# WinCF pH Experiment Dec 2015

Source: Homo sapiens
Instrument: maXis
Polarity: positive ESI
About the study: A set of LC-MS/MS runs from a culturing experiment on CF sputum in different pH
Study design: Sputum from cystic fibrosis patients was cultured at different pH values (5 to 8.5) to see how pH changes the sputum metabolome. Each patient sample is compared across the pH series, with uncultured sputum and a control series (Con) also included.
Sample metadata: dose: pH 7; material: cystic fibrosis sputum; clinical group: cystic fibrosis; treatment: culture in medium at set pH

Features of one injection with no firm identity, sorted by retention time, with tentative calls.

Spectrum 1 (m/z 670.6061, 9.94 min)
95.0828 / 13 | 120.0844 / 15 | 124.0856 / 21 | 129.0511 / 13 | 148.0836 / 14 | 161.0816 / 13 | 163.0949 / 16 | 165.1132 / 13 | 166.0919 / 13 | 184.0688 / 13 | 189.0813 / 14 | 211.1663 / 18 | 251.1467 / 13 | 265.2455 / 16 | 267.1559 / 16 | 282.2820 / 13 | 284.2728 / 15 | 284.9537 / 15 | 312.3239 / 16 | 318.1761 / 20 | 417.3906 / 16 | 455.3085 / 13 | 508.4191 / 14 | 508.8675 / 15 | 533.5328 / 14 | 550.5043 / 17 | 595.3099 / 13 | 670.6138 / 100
Tentative composition C42H81NNaO3+. Another ion of the same compound would help confirm this.

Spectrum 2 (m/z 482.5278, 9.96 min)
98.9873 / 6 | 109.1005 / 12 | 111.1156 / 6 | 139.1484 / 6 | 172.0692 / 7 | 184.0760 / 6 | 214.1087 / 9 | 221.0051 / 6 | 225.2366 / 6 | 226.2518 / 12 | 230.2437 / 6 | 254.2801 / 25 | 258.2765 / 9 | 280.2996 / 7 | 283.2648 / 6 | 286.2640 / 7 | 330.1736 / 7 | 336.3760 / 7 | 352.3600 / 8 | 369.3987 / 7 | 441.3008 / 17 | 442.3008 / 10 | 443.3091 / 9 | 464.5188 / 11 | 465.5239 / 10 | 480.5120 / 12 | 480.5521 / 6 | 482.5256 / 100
Tentative composition C32H68NO+. A better scan would help confirm this.

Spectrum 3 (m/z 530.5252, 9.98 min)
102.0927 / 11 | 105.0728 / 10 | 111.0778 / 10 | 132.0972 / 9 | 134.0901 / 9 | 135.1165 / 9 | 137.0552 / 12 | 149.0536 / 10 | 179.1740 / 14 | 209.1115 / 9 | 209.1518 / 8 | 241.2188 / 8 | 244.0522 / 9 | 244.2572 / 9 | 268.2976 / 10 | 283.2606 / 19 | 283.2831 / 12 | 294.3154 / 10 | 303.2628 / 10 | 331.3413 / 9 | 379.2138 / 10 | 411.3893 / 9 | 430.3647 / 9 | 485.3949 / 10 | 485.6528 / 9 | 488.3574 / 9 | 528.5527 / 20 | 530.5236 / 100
Tentative composition C36H68NO+. A better scan would help confirm this.

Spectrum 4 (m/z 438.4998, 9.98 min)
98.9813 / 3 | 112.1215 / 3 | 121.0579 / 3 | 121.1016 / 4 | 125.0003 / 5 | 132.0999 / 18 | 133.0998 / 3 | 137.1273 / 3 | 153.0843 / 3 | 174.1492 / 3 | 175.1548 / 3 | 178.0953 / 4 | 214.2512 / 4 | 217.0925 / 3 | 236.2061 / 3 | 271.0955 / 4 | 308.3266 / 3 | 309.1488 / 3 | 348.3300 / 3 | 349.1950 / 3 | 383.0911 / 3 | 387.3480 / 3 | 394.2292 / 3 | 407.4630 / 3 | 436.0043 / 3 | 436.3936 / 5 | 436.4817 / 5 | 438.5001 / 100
Tentative composition C30H64N+. A better scan would help confirm this.

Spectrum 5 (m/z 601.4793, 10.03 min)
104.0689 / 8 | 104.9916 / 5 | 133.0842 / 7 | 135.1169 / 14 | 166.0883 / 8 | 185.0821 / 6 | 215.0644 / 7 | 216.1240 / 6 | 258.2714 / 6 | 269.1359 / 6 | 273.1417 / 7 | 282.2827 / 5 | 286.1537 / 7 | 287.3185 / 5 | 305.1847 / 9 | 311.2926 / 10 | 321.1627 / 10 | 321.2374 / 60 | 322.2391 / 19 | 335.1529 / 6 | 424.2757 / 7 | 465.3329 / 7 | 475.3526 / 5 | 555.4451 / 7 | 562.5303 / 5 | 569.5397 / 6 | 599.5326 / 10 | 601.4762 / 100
Small ions: 135.1169 C10H15+.

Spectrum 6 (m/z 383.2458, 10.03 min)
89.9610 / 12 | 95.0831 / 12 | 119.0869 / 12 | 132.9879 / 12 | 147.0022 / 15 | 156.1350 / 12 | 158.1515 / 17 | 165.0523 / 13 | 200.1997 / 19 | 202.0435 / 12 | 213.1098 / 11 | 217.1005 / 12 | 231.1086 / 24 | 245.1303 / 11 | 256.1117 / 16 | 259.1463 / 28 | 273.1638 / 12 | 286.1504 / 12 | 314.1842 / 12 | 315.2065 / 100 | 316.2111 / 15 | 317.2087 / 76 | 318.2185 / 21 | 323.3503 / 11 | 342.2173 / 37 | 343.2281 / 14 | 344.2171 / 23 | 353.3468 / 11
Tentative composition C27H31N2+. A better scan would help confirm this. Much of the strong signal is not assigned to this ion.

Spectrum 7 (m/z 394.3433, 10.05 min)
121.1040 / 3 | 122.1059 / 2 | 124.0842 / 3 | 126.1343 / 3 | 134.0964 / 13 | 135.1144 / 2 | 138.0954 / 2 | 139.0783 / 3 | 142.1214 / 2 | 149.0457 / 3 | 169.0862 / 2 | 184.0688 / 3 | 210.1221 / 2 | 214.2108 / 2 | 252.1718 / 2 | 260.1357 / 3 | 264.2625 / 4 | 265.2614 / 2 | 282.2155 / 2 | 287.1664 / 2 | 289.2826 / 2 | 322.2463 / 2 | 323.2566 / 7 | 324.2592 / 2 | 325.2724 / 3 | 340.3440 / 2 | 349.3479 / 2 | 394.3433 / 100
Tentative composition C28H44N+. A better scan would help confirm this.

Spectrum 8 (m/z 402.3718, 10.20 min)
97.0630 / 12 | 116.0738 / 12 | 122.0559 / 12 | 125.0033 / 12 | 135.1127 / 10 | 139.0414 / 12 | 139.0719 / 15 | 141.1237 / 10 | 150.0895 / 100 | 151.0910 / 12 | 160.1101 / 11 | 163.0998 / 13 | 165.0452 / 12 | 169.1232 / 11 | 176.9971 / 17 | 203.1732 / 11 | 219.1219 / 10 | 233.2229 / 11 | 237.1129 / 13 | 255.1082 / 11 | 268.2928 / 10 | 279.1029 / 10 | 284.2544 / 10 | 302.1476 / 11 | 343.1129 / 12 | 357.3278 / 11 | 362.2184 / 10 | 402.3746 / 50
Tentative composition C27H48NO+. A better scan would help confirm this. Much of the strong signal is not assigned to this ion.

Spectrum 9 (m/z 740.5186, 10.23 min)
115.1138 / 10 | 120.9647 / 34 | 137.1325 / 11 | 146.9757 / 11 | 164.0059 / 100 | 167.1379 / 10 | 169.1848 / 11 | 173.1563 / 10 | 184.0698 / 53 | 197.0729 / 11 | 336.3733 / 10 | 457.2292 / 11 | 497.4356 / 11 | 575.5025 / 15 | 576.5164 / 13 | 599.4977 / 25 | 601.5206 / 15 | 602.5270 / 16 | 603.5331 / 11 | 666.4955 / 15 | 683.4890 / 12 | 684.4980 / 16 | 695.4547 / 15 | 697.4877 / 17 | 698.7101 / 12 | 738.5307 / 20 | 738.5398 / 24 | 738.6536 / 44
Tentative composition C41H75NO8P+. A better scan would help confirm this. Much of the strong signal is not assigned to this ion.

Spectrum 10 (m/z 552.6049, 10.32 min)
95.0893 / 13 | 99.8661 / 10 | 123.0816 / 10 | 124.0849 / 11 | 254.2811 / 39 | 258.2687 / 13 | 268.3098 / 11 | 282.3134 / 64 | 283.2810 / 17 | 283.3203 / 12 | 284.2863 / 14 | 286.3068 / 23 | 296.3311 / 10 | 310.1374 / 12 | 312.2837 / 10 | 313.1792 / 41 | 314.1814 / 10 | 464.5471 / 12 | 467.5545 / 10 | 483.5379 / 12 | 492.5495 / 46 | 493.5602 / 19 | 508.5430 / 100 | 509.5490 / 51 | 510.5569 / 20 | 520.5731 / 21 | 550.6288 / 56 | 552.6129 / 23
Tentative composition C37H78NO+.

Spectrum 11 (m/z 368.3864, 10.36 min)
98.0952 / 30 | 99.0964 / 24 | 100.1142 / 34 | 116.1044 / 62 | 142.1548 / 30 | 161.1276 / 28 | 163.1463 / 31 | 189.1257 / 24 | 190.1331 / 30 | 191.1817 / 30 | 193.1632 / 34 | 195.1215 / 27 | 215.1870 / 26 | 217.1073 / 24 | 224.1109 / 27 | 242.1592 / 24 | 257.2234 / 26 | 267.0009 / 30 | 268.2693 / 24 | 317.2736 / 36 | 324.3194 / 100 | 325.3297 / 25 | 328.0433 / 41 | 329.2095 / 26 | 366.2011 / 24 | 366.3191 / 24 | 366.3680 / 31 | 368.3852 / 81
Tentative composition C24H50NO+. A better scan would help confirm this. Much of the strong signal is not assigned to this ion.

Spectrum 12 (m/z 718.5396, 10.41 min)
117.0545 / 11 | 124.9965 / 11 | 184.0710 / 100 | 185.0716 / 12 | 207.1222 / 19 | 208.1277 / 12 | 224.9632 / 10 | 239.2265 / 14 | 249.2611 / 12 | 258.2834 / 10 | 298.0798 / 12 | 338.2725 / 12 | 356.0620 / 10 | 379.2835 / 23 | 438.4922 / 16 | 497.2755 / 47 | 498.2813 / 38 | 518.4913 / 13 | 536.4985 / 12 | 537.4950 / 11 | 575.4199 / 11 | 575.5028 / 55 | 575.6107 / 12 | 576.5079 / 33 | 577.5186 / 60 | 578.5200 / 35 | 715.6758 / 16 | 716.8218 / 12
Tentative composition C39H77NO8P+. A better scan would help confirm this.
Assigned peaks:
  577.5186 = C37H69O4+
  576.5079 = C33H71NO4P+
  575.5028 = C37H67O4+
  536.4985 = C34H66NO3+
  518.4913 = C34H64NO2+
  379.2835 = C23H39O4+
  207.1222 = C9H19O5+
  184.0710 = C9H12O4+•
  117.0545 = C5H9O3+

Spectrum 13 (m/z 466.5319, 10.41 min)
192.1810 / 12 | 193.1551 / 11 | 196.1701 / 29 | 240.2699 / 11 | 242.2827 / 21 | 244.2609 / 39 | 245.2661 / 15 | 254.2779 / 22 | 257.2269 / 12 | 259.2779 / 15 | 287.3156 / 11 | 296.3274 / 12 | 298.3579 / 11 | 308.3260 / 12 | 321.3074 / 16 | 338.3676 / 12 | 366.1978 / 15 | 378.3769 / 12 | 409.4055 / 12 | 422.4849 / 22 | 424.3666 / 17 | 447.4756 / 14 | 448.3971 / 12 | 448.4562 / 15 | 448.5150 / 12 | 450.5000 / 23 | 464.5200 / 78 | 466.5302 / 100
Tentative composition C32H68N+. Much of the strong signal is not assigned to this ion.

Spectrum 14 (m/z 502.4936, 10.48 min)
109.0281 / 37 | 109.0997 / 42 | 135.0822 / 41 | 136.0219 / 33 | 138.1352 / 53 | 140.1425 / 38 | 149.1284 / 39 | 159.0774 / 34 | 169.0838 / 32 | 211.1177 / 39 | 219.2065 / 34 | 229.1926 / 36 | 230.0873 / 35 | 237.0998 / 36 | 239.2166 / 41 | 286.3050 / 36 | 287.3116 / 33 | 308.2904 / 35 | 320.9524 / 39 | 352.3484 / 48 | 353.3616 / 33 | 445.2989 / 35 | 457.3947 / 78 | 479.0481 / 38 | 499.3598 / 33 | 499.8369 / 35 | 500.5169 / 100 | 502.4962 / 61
Tentative composition C32H65NNaO+. Another ion of the same compound would help confirm this. Much of the strong signal is not assigned to this ion.

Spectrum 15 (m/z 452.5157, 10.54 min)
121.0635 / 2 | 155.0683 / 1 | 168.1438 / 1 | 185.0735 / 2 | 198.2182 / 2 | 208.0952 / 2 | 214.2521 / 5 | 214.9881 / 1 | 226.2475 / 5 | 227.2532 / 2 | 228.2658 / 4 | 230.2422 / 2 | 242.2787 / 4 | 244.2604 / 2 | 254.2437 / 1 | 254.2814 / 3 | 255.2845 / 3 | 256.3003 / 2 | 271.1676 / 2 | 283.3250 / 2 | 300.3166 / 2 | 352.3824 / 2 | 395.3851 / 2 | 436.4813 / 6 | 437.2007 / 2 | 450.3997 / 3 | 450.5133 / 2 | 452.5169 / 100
Tentative composition C31H66N+.

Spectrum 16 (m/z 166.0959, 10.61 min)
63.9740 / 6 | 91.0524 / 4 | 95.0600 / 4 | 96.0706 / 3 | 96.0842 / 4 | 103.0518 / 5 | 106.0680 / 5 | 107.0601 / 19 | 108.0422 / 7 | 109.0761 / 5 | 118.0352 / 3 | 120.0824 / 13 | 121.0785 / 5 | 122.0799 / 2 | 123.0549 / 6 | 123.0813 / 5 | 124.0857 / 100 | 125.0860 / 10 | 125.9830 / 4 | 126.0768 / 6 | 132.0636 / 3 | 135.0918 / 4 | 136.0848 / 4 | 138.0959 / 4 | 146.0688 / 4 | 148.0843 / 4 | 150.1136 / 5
C8H12N3O+; most likely C8H11N3O as [M+H]+. No structure assigned. A better scan would help confirm this.
Chance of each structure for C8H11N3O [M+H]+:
  N-(4,6-dimethylpyrimidin-2-yl)acetamide, CC(=O)Nc1nc(C)cc(C)n1 0.17
  something else 0.83
Assigned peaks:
  124.0857 = C6H10N3+ loss of C2H2O
  123.0549 = C6H7N2O+ loss of C2H5N
  109.0761 = C6H9N2+ loss of C2H3NO
  107.0601 = C6H7N2+ loss of C2H5NO
  95.0600 = C5H7N2+ loss of C3H5NO

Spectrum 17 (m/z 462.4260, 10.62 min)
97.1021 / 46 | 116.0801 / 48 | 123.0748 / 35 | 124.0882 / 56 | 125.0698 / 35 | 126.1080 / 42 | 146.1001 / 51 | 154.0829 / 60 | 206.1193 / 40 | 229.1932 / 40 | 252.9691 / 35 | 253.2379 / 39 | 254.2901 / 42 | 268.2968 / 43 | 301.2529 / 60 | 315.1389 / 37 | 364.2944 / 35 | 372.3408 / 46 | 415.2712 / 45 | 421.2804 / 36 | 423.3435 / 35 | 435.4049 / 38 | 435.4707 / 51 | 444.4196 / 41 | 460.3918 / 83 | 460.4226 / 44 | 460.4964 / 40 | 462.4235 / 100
Tentative composition C28H57NNaO2+. Another ion of the same compound would help confirm this. Much of the strong signal is not assigned to this ion.

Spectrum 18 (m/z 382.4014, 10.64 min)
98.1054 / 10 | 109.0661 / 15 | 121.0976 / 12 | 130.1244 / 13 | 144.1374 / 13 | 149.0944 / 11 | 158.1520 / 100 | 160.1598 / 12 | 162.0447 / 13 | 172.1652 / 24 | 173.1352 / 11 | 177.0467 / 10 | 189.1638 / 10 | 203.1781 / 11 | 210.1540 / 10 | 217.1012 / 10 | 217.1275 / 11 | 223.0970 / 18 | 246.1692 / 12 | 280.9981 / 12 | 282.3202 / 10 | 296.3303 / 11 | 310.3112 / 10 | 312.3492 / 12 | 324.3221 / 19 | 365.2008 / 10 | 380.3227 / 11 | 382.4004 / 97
Tentative composition C25H52NO+. A better scan would help confirm this. Much of the strong signal is not assigned to this ion.

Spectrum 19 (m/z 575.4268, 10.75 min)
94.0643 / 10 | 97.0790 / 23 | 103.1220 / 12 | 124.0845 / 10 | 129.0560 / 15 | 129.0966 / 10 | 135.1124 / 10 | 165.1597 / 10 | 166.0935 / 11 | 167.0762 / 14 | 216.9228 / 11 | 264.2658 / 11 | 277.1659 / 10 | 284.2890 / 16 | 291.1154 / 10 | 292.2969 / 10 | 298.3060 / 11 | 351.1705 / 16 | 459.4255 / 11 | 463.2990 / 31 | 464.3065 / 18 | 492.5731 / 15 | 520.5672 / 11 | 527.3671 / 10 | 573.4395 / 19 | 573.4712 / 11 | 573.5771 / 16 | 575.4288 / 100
Tentative composition C33H60NaO6+. Another ion of the same compound would help confirm this. Much of the strong signal is not assigned to this ion.
